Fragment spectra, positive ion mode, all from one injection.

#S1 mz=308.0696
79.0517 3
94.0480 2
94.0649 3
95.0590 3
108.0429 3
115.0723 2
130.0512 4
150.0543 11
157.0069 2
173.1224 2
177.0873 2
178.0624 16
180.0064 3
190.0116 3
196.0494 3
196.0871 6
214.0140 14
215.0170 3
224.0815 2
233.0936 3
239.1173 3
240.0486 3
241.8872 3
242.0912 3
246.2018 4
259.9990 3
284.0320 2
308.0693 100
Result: Ion formula probably C13H14N3O4S+. Retention 126 s.

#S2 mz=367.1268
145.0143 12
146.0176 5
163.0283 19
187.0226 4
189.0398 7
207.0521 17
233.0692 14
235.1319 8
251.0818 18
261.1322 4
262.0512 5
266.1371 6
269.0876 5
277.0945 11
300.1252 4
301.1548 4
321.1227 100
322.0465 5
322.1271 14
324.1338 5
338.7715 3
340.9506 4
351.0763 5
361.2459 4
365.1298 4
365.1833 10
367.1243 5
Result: C20H19N2O5+; most likely C20H18N2O5 as [M+H]+. No structure assigned. This scan alone may not settle the call. Retention 128 s.
Peaks: 207.0521: C10H9NO4+• | 233.0692: C15H9N2O+ | 277.0945: C17H13N2O2+ loss of C3H6O3 | 321.1227: C19H17N2O3+ loss of CH2O2 | 367.1243: C20H19N2O5+ precursor

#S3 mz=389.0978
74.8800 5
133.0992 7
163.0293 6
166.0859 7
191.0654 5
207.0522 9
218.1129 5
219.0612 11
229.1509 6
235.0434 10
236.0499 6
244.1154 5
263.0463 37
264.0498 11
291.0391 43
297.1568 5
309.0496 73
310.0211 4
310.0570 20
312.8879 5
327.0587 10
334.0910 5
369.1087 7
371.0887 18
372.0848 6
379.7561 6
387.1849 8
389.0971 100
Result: C18H17N2O8+; most likely C18H16N2O8 as [M+H]+. No structure assigned. Retention 129 s.
Peaks: 166.0859: C9H12NO2+ | 191.0654: C6H11N2O5+ | 207.0522: C10H9NO4+• | 219.0612: C7H11N2O6+ | 235.0434: C8H11O8+ | 309.0496: C16H9N2O5+ loss of C2H8O3 | 310.0570: C16H10N2O5+• | 327.0587: C16H11N2O6+ loss of C2H6O2 | 334.0910: C16H16NO7+ loss of C2HNO | 389.0971: C18H17N2O8+ precursor

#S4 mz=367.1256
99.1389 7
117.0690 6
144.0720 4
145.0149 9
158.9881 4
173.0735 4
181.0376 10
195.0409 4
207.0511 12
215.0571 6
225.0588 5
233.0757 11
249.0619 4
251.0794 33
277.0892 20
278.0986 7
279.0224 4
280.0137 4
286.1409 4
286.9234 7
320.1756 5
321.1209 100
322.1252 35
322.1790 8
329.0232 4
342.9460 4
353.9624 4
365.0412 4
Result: Ion formula probably C18H18F3N2O3+. Retention 129 s.
Candidates for C18H17F3N2O3 [M+H]+, with the chance of each: Ridogrel, O=C(O)CCCCON=C(c1cccnc1)c1cccc(C(F)(F)F)c1, p=36% | not listed, p=64%
Peaks: 117.0690: C9H9+ | 195.0409: C11H6F3+ | 321.1209: C17H16F3N2O+ loss of CH2O2

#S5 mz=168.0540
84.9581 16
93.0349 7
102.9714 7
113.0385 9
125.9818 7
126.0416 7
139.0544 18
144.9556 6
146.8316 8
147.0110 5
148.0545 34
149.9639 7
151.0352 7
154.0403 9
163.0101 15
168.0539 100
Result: Small ions: 113.0385 C9H5+. Formula: undetermined. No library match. Retention 130 s.

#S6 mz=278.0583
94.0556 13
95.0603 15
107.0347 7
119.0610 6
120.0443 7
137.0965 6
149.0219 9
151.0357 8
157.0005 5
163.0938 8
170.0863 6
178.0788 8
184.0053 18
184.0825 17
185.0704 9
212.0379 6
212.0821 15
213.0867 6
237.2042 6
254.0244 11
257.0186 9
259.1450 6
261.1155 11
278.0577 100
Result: Ion formula probably C12H12N3O3S+. Retention 132 s.

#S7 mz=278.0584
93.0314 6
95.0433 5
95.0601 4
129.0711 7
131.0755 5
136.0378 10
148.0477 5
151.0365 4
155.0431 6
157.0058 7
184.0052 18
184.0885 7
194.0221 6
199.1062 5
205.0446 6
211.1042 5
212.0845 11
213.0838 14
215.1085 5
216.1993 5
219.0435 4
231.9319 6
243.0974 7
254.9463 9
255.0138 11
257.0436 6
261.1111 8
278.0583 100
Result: Small ions: 95.0601 C5H7N2+. Formula: undetermined. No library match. Retention 133 s.

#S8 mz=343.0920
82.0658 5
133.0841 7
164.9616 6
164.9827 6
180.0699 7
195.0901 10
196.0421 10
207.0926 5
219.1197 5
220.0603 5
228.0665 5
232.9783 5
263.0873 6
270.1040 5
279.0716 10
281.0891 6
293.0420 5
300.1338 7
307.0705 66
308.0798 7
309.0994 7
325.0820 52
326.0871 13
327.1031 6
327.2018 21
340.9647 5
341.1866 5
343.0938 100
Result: Precursor loses H2O to 325.0820, 2 H2O to 307.0705. Formula: undetermined. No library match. Retention 134 s.

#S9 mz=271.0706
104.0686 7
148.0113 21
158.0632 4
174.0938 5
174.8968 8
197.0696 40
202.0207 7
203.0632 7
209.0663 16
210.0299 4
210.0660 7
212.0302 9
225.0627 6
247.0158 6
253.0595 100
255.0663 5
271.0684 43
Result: C14H11N2O4+; most likely C14H10N2O4 as [M+H]+. No structure assigned. This scan alone may not settle the call. Retention 137 s.
Candidates for C14H10N2O4 [M+H]+, with the chance of each: 5,10-dihydrophenazine-1,6-dicarboxylic acid, O=C(O)c1cccc2c1Nc1cccc(C(=O)O)c1N2, p=6% | 3-[(3-carboxyphenyl)diazenyl]benzoic acid, O=C(O)c1cccc(N=Nc2cccc(C(=O)O)c2)c1, p=4% | not listed, p=90%
Peaks: 197.0696: C12H9N2O+ loss of C2H2O3 | 253.0595: C14H9N2O3+ loss of H2O | 271.0684: C14H11N2O4+ precursor

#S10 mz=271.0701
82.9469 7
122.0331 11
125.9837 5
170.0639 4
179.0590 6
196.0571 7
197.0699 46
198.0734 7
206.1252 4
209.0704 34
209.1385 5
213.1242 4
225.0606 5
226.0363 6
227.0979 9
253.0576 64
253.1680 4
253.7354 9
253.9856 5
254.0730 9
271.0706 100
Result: Ion formula C14H11N2O4+; adduct and structure open. This scan alone may not settle the call. Retention 139 s.

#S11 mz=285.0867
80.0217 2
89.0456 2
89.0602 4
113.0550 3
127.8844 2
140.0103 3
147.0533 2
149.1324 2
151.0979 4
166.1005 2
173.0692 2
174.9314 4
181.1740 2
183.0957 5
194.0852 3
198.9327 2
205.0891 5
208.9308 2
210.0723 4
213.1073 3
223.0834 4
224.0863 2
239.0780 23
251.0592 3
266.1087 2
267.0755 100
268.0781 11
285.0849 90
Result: C15H13N2O4+; most likely C15H12N2O4 as [M+H]+. No structure assigned. This scan alone may not settle the call. Retention 143 s.
Peaks: 267.0755: C15H11N2O3+ loss of H2O | 285.0849: C15H13N2O4+ precursor

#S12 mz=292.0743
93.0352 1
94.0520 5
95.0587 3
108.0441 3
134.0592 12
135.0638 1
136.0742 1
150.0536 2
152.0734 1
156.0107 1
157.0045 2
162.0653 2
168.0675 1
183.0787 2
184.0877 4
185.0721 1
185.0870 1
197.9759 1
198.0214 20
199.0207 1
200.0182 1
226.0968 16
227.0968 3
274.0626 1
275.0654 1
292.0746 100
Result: [M+H]+ of C13H13N3O3S, probably CC(=O)Nc1ccc(S(=O)(=O)Nc2ccccn2)cc1. Likely class: Benzene and substituted derivatives. Retention 146 s.
Candidates for C13H13N3O3S [M+H]+, with the chance of each: CC(=O)Nc1ccc(S(=O)(=O)Nc2ccccn2)cc1, p=81% | not listed, p=19%
Peaks: 94.0520: C5H6N2+• | 108.0441: C6H6NO+ | 134.0592: C8H8NO+ (piece *c1ccc(NC(C)=O)cc1) | 136.0742: C8H10NO+ (piece *c1ccc(NC(C)=O)cc1) | 150.0536: C8H8NO2+ | 156.0107: C6H6NO2S+ | 162.0653: C8H8N3O+ | 183.0787: C11H9N3+• | 198.0214: C8H8NO3S+ (piece *S(=O)(=O)c1ccc(NC(C)=O)cc1) | 199.0207: C12H7OS+ loss of CH7N3O2 | 226.0968: C13H12N3O+ loss of H2O2S | 274.0626: C13H12N3O2S+ loss of H2O | 292.0746: C13H14N3O3S+ precursor

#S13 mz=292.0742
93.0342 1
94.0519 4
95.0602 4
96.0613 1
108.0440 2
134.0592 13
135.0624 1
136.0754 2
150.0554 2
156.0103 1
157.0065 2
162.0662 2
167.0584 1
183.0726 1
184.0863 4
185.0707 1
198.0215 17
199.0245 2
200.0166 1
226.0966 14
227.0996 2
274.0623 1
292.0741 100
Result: [M+H]+ of C13H13N3O3S, probably CC(=O)Nc1ccc(S(=O)(=O)Nc2ccccn2)cc1. Likely class: Benzene and substituted derivatives. Retention 147 s.
Candidates for C13H13N3O3S [M+H]+, with the chance of each: CC(=O)Nc1ccc(S(=O)(=O)Nc2ccccn2)cc1, p=82% | not listed, p=18%
Peaks: 94.0519: C5H6N2+• | 95.0602: C5H7N2+ (piece *Nc1ccccn1) | 108.0440: C6H6NO+ | 134.0592: C8H8NO+ (piece *c1ccc(NC(C)=O)cc1) | 136.0754: C8H10NO+ (piece *c1ccc(NC(C)=O)cc1) | 156.0103: C6H6NO2S+ | 157.0065: C5H5N2O2S+ (piece *S(=O)(=O)Nc1ccccn1) | 162.0662: C8H8N3O+ | 184.0863: C11H10N3+ | 185.0707: C11H9N2O+ | 198.0215: C8H8NO3S+ (piece *S(=O)(=O)c1ccc(NC(C)=O)cc1) | 226.0966: C13H12N3O+ loss of H2O2S | 274.0623: C13H12N3O2S+ loss of H2O | 292.0741: C13H14N3O3S+ precursor

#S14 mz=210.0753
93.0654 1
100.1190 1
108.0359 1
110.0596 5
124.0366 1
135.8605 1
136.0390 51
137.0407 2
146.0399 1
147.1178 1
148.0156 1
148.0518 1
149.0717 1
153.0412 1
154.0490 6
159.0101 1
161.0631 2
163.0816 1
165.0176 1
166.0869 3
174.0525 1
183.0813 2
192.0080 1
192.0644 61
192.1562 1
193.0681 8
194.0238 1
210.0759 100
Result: [M+H]+ of C10H11NO4, probably 2-hydroxy-5-(propanoylamino)benzoic acid, CCC(=O)Nc1ccc(O)c(C(=O)O)c1. Likely class: Benzene and substituted derivatives. Retention 151 s.
Candidates for C10H11NO4 [M+H]+, with the chance of each: 2-hydroxy-5-(propanoylamino)benzoic acid, CCC(=O)Nc1ccc(O)c(C(=O)O)c1, p=74% | 5-amino-2-hydroxy-3-propanoylbenzoic acid, CCC(=O)c1cc(N)cc(C(=O)O)c1O, p=5% | not listed, p=21%
Peaks: 110.0596: C6H8NO+ | 136.0390: C7H6NO2+ loss of C3H6O2 | 154.0490: C7H8NO3+ (piece *Nc1ccc(O)c(C(=O)O)c1) | 192.0644: C10H10NO3+ loss of H2O | 210.0759: C10H12NO4+ precursor

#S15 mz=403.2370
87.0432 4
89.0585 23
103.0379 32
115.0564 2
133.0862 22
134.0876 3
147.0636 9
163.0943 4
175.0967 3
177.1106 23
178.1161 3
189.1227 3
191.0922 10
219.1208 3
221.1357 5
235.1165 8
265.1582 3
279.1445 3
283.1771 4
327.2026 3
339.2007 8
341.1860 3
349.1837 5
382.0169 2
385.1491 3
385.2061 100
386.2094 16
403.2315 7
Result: Probably not a sample metabolite as such: magnesium adduct ion, MgC14H36N4O6Na+. Retention 152 s.

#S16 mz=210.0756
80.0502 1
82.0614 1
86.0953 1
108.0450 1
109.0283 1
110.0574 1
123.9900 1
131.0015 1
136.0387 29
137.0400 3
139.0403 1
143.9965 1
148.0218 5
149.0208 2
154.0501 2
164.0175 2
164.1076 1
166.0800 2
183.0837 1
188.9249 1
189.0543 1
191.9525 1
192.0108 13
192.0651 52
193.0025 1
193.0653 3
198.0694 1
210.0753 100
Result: C10H12NO4+; most likely C10H11NO4 as [M+H]+. No structure assigned. This scan alone may not settle the call. Retention 153 s.
Candidates for C10H11NO4 [M+H]+, with the chance of each: 2-hydroxy-5-(propanoylamino)benzoic acid, CCC(=O)Nc1ccc(O)c(C(=O)O)c1, p=22% | 4-(4-nitrophenyl)butanoic acid, O=C(O)CCCc1ccc([N+](=O)[O-])cc1, p=3% | 5-hydroxy-2-(propanoylamino)benzoic acid, CCC(=O)Nc1ccc(O)cc1C(=O)O, p=3% | not listed, p=72%
Peaks: 136.0387: C7H6NO2+ loss of C3H6O2 | 192.0651: C10H10NO3+ loss of H2O | 210.0753: C10H12NO4+ precursor

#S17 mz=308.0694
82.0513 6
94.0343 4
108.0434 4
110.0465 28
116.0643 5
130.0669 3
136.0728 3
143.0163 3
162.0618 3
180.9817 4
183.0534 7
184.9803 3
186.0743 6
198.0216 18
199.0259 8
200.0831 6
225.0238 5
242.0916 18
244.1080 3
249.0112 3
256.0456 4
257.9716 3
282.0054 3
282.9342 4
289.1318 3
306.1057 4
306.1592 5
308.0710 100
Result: Candidate ion formulas, none certain: C13H14N3O4S+ (58% of fragment height). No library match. Retention 153 s.

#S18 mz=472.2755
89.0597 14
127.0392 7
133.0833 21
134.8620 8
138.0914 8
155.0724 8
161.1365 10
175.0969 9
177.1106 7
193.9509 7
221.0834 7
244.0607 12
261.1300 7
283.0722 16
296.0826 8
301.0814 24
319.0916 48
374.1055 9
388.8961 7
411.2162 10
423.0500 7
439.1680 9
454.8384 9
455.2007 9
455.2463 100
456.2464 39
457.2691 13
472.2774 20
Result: Ion formula probably C20H42NO11+. This scan alone may not settle the call. Retention 155 s.

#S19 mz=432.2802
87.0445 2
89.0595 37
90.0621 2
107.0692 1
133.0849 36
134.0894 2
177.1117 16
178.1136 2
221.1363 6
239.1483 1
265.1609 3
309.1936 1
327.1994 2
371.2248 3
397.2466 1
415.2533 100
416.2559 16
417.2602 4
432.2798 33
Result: [M+NH4]+ of C18H38O10, probably Nonaethylene glycol, OCCOCCOCCOCCOCCOCCOCCOCCOCCO. Likely class: Organooxygen compounds. Retention 156 s.
Candidates for C18H38O10 [M+NH4]+, with the chance of each: Nonaethylene glycol, OCCOCCOCCOCCOCCOCCOCCOCCOCCO, p=87% | not listed, p=13%
Peaks: 89.0595: C4H9O2+ (piece *CCOCCO) | 133.0849: C6H13O3+ (piece *CCOCCOCCO) | 177.1117: C8H17O4+ (piece *CCOCCOCCOCCO) | 221.1363: C10H21O5+ (piece *CCOCCOCCOCCOCCO) | 415.2533: C18H39O10+ loss of NH3 | 432.2798: C18H42NO10+ precursor

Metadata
Organism or sample type: Homo sapiens
MS platform: maXis
Study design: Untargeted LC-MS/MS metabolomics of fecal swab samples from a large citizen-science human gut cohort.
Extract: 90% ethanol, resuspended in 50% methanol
Clinical group: unhealthy (not otherwise specified)
Material: feces
Study: AmericanGut3K dataset
